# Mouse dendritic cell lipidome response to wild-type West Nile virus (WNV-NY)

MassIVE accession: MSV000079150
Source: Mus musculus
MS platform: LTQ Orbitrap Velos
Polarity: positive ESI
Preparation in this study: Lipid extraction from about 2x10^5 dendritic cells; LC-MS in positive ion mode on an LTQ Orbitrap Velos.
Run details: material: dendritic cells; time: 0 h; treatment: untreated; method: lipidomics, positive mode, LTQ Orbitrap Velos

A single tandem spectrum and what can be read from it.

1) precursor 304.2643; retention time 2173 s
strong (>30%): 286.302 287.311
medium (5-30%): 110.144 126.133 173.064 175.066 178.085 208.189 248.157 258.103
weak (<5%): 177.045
Ion formula C18H35NNaO+; adduct and structure open. Another ion of the same compound would help confirm this. Much of the strong signal is not assigned to this ion.
